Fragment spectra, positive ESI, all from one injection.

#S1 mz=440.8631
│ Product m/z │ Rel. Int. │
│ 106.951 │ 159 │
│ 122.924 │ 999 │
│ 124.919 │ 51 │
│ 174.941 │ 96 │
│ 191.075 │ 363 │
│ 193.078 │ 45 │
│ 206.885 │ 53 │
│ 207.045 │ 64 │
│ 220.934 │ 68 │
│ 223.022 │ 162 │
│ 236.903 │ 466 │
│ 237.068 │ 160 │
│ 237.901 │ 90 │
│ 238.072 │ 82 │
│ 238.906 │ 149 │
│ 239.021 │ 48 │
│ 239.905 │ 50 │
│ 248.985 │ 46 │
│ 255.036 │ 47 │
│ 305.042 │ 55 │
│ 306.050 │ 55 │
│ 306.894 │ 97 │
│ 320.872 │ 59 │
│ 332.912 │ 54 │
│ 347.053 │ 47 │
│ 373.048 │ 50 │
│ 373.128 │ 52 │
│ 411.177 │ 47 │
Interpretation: Likely inorganic or metal-containing ion. This scan alone may not settle the call. RT 1.2 min.

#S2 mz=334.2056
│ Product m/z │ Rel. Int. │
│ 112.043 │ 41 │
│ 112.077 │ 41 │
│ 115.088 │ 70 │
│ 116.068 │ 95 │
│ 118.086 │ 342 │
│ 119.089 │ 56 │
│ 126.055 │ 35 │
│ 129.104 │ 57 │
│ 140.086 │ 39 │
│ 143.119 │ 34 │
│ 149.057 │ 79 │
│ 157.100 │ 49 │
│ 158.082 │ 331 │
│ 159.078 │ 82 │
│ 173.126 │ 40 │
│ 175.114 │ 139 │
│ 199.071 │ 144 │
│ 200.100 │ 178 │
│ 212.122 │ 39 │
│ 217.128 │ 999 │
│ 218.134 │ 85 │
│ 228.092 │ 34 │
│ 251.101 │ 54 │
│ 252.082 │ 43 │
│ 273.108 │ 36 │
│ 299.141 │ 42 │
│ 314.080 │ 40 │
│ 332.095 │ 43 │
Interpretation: By mass alone: 118.086 C5H12NO2+, 115.088 C5H11N2O+. No formula scored well. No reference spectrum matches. RT 1.9 min.

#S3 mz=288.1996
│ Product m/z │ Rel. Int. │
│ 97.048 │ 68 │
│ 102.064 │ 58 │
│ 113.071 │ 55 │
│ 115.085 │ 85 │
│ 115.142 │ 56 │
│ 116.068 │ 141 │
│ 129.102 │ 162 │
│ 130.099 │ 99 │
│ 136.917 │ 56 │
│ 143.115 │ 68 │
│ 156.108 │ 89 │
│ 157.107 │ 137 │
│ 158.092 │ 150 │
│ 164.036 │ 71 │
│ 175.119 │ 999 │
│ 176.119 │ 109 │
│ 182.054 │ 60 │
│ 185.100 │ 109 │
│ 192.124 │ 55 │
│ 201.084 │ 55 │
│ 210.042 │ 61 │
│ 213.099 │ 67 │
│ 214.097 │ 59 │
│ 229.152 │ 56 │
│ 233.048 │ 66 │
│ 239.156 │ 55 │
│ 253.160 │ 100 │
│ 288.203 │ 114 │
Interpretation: Precursor loses H2O + NH3 to 253.160. By mass alone: 115.085 C5H11N2O+. No formula scored well. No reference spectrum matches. RT 1.9 min.

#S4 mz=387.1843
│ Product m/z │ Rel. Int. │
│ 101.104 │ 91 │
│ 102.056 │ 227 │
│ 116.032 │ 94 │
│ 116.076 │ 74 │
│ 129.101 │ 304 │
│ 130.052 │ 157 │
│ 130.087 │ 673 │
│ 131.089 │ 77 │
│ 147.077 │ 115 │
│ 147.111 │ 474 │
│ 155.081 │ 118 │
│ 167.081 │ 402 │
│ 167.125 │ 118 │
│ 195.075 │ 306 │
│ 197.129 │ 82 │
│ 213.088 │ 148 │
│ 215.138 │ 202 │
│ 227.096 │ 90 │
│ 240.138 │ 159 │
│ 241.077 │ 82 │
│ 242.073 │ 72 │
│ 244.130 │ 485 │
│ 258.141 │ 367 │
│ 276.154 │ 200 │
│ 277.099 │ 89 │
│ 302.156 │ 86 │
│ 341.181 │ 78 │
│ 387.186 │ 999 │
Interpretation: Precursor loses CH2O2 to 341.181, C5H7NO3 to 258.141. By mass alone: 102.056 C4H8NO2+. No formula scored well. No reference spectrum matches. RT 2.4 min.

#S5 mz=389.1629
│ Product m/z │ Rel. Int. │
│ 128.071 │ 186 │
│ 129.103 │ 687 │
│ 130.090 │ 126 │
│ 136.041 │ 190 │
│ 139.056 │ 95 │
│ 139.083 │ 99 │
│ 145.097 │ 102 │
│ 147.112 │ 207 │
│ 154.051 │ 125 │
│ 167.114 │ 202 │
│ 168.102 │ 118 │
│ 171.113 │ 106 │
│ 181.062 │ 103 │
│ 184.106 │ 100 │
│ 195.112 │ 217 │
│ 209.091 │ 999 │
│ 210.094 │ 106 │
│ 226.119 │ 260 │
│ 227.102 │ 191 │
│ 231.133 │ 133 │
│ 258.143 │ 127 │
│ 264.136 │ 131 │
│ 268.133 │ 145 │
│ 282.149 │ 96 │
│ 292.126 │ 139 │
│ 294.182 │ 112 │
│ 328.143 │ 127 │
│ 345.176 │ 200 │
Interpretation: Tentative formulas, best first: C20H26N2O4P+ (score 0.21, explains 95%). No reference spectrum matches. RT 2.5 min.

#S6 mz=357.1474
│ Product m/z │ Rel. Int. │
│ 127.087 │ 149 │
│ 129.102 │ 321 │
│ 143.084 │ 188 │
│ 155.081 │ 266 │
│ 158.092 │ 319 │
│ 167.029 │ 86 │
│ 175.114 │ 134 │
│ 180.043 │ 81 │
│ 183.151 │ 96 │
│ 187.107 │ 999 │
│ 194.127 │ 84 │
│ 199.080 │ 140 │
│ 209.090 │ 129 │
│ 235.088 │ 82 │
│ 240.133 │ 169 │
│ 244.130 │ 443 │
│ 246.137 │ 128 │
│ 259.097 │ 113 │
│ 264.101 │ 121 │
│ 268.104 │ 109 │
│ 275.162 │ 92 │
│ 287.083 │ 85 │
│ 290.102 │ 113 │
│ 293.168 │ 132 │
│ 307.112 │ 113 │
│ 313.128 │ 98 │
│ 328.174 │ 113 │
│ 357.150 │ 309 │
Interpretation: Tentative formulas, best first: C16H25N2O5S+ (score 0.10, explains 89%). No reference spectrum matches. RT 2.9 min.

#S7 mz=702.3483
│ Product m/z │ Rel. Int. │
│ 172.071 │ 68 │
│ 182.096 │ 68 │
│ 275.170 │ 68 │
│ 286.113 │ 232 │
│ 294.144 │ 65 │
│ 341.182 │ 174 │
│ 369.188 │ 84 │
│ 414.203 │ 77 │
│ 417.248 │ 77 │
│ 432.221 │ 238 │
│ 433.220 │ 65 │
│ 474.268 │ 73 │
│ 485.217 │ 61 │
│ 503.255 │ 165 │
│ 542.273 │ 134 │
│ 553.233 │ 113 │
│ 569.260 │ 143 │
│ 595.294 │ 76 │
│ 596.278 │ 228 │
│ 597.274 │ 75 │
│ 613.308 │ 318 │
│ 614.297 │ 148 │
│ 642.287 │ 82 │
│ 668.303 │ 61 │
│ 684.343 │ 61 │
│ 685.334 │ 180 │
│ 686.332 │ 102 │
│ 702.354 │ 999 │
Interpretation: Precursor loses H2O to 684.343. Tentative formulas, best first: C37H52NO12+ (score 0.24, explains 94%). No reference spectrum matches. RT 3.0 min.

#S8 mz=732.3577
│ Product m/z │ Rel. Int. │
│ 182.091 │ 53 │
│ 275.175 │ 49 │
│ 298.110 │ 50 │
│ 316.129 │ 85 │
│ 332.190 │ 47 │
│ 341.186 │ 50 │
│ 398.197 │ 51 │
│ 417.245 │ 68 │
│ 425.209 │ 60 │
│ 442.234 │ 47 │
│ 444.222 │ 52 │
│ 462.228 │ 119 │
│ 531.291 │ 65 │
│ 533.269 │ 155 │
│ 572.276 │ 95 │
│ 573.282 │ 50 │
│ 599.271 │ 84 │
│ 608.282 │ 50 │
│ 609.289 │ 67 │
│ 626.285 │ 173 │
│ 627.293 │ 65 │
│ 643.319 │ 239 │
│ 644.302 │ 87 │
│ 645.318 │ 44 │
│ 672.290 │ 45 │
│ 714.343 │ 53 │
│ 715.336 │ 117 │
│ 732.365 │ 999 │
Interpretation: Precursor loses NH3 to 715.336, H2O to 714.343. Tentative formulas, best first: C38H54NO13+ (score 0.51, explains 96%); C36H55NNaO13+ (score 0.23, explains 100%). If right, neutral C38H53NO13, [M+H]+. Under C38H54NO13+: main product ions: 715.336 C38H51O13+, 626.285 C30H44NO13+, 533.269 C29H41O9+, 462.228 C28H32NO5+. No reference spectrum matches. RT 3.1 min.

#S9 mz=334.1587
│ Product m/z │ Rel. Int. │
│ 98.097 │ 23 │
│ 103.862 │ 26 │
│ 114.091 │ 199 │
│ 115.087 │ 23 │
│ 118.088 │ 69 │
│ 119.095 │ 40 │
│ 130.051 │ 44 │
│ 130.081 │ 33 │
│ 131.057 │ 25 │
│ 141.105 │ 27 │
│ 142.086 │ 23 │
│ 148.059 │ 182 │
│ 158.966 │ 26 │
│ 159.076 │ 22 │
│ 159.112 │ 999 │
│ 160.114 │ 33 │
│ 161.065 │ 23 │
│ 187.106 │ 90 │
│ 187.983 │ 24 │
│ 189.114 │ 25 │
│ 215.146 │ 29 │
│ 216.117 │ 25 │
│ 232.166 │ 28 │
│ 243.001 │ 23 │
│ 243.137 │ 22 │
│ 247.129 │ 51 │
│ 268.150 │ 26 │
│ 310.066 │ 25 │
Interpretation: Fragment formulas: 187.106 C8H15N2O3+, 159.112 C7H15N2O2+, 148.059 C5H10NO4+, 114.091 C6H12NO+. Best ion formula, uncertain: C13H24N3O7+. RT 3.1 min.
Possible structures for C13H23N3O7 [M+H]+ (probability): Ser-Val-Glu, CC(C)C(NC(=O)C(N)CO)C(=O)NC(CCC(=O)O)C(=O)O 20%; none of these 80%

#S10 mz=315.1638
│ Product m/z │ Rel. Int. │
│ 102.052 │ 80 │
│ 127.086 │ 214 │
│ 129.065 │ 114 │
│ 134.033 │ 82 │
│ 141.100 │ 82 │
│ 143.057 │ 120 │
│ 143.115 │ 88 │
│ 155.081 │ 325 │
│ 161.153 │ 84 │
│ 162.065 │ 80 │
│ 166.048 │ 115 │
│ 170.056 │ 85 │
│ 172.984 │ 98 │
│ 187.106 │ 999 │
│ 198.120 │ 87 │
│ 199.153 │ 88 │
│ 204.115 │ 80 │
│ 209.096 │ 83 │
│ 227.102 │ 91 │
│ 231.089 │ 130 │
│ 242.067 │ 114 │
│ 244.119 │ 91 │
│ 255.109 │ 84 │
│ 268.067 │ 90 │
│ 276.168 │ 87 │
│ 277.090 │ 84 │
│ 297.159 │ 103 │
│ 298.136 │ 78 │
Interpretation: By mass alone: 161.153 C9H21O2+. Tentative formulas, best first: C13H23N4O5+ (score 0.09, explains 72%). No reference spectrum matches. RT 3.4 min.

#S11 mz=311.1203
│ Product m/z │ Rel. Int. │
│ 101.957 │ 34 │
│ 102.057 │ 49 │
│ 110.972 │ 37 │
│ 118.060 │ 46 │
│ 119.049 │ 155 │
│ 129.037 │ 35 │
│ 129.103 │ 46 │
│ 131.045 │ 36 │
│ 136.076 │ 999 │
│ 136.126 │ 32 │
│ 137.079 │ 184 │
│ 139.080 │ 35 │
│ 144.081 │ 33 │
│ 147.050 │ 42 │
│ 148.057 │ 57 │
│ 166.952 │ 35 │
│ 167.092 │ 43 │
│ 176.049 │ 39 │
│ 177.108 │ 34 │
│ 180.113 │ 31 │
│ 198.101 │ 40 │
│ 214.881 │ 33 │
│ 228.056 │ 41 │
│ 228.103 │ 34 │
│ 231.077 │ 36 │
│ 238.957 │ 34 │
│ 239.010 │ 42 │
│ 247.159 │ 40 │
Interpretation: Best ion formula, uncertain: C14H19N2O6+. This scan alone may not settle the call. RT 4.2 min.
Possible structures for C14H18N2O6 [M+H]+ (probability): tyrosylglutamic acid, NC(Cc1ccc(O)cc1)C(=O)NC(CCC(=O)O)C(=O)O 42%; none of these 58%

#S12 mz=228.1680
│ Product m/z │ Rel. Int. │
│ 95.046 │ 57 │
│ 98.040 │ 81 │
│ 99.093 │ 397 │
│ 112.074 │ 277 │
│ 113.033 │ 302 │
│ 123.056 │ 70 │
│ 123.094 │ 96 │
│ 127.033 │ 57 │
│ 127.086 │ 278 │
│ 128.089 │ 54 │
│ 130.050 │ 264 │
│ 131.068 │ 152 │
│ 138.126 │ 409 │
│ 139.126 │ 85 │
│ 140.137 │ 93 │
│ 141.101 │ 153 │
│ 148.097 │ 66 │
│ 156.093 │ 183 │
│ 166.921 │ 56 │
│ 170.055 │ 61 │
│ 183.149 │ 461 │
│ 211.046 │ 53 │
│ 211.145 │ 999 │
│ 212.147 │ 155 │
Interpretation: By mass alone: 113.033 C4H5N2O2+. No formula scored well. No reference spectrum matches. RT 4.9 min.

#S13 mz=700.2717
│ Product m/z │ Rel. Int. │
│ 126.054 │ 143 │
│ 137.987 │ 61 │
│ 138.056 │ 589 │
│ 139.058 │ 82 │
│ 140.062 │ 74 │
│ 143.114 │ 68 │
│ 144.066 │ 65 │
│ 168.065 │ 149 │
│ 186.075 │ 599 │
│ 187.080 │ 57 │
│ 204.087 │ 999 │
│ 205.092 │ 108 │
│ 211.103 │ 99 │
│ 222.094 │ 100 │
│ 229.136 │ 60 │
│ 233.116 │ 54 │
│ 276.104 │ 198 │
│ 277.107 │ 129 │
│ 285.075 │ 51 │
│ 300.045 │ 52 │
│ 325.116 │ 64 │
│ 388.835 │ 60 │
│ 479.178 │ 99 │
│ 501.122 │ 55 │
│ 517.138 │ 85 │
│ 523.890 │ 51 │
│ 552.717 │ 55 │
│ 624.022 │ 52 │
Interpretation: [M+H]+ of C27H45N3O18; a weak lead is CC(=O)NC1C(O)OC(CO)C(OC2OC(CO)C(OC3OC(CO)C(O)C(O)C3NC(C)=O)C(OC(C)C(=O)O)C2NC(C)=O)C1O or something close to it. RT 5.8 min.
Possible structures for C27H45N3O18 [M+H]+ (probability): CC(=O)NC1C(O)OC(CO)C(OC2OC(CO)C(OC3OC(CO)C(O)C(O)C3NC(C)=O)C(OC(C)C(=O)O)C2NC(C)=O)C1O 27%; none of these 73%

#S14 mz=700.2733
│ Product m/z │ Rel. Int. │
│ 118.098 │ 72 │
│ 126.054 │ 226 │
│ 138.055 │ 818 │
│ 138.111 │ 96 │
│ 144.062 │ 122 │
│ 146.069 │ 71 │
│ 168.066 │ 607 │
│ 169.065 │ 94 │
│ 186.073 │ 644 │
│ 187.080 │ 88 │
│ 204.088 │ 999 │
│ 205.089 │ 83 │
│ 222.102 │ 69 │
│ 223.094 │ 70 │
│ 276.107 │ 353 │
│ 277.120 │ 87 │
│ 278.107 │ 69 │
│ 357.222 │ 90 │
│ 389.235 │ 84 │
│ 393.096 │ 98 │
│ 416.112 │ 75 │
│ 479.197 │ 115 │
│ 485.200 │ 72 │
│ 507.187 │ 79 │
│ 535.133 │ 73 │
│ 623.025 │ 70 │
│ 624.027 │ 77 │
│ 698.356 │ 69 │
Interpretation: Main product ions: 204.088 C8H14NO5+, 186.073 C3H12N3O6+, 138.055 C7H8NO2+. [M+H]+ of C27H45N3O18; a weak lead is CC(=O)NC1C(O)OC(CO)C(OC2OC(CO)C(OC3OC(CO)C(O)C(O)C3NC(C)=O)C(OC(C)C(=O)O)C2NC(C)=O)C1O or something close to it. RT 6.4 min.
Possible structures for C27H45N3O18 [M+H]+ (probability): CC(=O)NC1C(O)OC(CO)C(OC2OC(CO)C(OC3OC(CO)C(O)C(O)C3NC(C)=O)C(OC(C)C(=O)O)C2NC(C)=O)C1O 41%; none of these 59%

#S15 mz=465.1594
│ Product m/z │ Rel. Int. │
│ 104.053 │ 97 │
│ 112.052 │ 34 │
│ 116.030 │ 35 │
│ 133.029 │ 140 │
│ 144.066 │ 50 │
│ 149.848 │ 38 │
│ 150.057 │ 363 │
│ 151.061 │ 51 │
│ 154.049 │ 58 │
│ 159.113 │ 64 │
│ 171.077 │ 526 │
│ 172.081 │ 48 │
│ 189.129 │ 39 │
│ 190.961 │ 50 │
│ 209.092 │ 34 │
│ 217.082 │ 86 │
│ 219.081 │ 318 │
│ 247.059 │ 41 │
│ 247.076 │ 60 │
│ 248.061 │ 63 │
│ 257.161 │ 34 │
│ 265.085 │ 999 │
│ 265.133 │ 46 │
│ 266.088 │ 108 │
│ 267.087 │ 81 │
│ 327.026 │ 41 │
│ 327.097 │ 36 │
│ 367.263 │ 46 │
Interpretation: Tentative formulas, best first: C24H25N4O4S+ (score 0.10, explains 91%). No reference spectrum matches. RT 6.7 min.

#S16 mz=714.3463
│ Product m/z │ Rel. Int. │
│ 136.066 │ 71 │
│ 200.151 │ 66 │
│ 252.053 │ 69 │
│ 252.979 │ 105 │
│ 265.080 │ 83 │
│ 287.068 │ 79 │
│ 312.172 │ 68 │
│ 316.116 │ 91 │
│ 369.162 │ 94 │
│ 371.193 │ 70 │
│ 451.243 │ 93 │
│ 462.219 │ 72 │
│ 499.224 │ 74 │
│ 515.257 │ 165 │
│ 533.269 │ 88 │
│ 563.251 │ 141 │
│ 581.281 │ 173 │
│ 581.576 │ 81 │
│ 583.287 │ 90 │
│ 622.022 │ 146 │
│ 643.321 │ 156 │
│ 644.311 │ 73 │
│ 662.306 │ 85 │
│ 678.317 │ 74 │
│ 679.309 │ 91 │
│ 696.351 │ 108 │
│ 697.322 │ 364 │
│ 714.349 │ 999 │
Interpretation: Precursor loses NH3 to 697.322, H2O + NH3 to 679.309. Tentative formulas, best first: C33H52N3O14+ (score 0.16, explains 85%). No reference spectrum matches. RT 6.9 min.

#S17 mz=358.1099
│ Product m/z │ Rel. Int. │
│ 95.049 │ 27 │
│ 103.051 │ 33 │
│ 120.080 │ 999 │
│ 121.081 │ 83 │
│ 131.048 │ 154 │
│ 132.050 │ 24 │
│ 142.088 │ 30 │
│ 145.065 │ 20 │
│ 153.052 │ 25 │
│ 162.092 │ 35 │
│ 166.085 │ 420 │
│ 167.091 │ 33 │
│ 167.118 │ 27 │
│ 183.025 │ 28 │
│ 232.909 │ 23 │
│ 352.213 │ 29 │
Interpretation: Ion C15H20NO9+, likely [M+H]+ of C15H19NO9; structure open. RT 7.4 min.
Possible structures for C15H19NO9 [M+H]+ (probability): O=C(O)C(Cc1ccccc1)NC(=O)C(O)C(O)C(O)C(O)C(=O)O (in silico) 17%; none of these 83%

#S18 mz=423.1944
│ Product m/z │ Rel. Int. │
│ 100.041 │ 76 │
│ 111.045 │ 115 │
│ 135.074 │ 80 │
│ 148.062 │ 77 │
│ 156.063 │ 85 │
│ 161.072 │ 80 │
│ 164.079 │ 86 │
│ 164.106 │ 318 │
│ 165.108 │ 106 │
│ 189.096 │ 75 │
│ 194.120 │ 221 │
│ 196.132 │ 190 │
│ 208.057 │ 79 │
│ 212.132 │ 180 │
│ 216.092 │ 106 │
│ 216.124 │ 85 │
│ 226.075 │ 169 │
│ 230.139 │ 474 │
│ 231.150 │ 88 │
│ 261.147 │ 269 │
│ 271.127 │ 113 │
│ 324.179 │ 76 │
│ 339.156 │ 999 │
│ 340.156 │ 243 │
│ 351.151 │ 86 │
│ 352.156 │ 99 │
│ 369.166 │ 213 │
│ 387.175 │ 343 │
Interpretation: Precursor loses 2 H2O to 387.175, 3 H2O to 369.166. Tentative formulas, best first: C21H31N2O5S+ (score 0.28, explains 96%); C24H27N2O5+ (score 0.27, explains 91%). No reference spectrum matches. RT 7.8 min.

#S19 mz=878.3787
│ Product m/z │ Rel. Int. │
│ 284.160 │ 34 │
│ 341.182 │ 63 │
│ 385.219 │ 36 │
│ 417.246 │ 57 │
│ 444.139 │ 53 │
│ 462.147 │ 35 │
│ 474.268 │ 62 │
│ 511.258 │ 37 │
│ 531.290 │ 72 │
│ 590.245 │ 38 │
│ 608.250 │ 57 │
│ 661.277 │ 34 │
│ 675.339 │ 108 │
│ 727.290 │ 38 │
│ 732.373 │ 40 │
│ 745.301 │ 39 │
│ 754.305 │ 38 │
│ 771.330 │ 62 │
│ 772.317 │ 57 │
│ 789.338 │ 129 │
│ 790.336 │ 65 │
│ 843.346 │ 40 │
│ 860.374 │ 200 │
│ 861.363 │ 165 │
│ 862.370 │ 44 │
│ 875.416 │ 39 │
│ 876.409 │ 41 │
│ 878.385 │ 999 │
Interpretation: Precursor loses H2O to 860.374, H2O + NH3 to 843.346. No formula scored well. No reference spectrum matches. RT 8.2 min.

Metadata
Source given for the study: Colostethus panamansis
Mass spectrometer: maXis
Extract: ethyl acetate
Medium: R2A broth
Setting: ventral skin
Dataset: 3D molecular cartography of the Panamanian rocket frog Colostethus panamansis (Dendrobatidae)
Keywords: Colostethus panamansis, 3D molecular cartography, skin-associated bacteria
